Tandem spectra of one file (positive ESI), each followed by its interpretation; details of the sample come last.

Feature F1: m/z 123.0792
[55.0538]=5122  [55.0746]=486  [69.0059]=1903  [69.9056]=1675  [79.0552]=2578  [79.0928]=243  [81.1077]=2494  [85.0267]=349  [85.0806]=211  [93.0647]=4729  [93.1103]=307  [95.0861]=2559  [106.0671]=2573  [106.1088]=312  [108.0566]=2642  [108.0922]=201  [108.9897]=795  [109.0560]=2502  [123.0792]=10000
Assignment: Ion formula probably C8H11O+. tR 38.2 min.

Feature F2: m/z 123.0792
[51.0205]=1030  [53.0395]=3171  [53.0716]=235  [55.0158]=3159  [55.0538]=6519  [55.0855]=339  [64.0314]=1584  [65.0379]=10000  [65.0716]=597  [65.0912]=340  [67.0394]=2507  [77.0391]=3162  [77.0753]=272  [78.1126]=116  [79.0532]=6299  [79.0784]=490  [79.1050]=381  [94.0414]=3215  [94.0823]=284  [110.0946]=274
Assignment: Ion formula probably C8H11O+. This scan alone may not settle the call. Estimated probability 0.89. tR 38.2 min.
Fragment ions: 94.0414: C6H6O+•; 79.0532: C6H7+; 65.0379: C5H5+; 55.0538: C4H7+

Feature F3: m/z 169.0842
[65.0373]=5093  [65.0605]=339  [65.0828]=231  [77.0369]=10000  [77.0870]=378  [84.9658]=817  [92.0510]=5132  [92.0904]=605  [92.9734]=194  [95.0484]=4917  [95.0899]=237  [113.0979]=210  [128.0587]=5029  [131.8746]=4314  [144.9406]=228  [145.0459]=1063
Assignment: Ion formula probably C9H13O3+. Estimated probability 0.83. tR 38.3 min.
Fragment ions: 95.0484: C6H7O+; 77.0369: C6H5+; 65.0373: C5H5+

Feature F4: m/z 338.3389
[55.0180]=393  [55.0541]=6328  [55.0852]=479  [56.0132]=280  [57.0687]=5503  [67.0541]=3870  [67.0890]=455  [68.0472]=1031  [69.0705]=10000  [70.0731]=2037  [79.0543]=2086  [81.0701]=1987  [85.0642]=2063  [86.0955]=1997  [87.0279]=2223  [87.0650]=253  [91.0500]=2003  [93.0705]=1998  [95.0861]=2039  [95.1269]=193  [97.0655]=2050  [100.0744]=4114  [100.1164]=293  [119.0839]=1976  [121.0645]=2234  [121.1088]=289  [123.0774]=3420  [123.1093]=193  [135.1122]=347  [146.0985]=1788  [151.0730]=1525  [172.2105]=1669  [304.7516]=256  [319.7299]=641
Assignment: C22H44NO+; most likely C22H43NO as [M+H]+. No structure assigned. tR 38.4 min.

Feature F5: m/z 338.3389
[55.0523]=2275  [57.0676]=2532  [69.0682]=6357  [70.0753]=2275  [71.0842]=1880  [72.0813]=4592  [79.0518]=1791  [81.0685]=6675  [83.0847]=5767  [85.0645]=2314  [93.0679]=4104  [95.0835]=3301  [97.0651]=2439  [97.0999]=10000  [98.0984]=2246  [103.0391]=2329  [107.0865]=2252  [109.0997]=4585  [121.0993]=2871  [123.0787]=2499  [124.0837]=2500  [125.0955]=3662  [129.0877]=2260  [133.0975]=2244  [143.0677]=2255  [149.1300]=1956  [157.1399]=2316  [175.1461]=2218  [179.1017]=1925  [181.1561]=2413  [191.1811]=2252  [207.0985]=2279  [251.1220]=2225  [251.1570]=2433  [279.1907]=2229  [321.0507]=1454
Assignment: Ion formula probably C22H44NO+. This scan alone may not settle the call. Much of the strong signal is not assigned to this ion. tR 38.4 min.

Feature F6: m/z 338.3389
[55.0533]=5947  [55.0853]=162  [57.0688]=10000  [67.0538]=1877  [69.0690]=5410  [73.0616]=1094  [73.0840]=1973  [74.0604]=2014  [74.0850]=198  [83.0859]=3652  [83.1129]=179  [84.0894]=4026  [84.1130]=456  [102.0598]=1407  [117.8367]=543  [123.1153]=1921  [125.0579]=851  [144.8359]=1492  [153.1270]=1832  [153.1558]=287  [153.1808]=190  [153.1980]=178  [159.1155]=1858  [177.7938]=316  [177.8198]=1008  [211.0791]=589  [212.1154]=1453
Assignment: C22H44NO+; most likely C22H43NO as [M+H]+. No structure assigned. Estimated probability 0.90. tR 38.4 min.
Fragment ions: 153.1270: C10H17O+; 123.1153: C9H15+; 74.0604: C3H8NO+; 69.0690: C5H9+; 67.0538: C5H7+; 57.0688: C4H9+; 55.0533: C4H7+

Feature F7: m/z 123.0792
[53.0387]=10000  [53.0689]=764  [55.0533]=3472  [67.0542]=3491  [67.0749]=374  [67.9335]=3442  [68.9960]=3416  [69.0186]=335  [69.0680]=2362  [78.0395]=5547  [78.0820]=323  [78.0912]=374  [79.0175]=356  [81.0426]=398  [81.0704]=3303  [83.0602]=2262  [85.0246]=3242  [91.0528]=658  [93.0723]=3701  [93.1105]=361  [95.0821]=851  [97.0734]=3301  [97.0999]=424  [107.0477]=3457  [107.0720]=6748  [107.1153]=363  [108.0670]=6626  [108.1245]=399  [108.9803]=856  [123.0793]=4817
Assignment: C8H11O+; most likely C8H10O as [M+H]+. No structure assigned. tR 38.5 min.

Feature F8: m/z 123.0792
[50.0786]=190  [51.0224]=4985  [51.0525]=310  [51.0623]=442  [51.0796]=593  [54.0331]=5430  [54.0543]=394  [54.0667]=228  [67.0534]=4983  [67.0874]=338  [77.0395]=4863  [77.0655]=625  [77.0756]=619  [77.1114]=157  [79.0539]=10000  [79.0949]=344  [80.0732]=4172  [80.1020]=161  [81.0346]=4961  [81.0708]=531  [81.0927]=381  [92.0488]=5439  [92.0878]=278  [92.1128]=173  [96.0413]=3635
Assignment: C8H11O+; most likely C8H10O as [M+H]+. No structure assigned. tR 38.5 min.

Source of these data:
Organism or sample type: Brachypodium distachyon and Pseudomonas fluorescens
Mass spectrometer: 6520 Quadrupole Time-of-Flight LC/MS
This injection: material: plant growth solution; strain: Bd21 and SBW25
Data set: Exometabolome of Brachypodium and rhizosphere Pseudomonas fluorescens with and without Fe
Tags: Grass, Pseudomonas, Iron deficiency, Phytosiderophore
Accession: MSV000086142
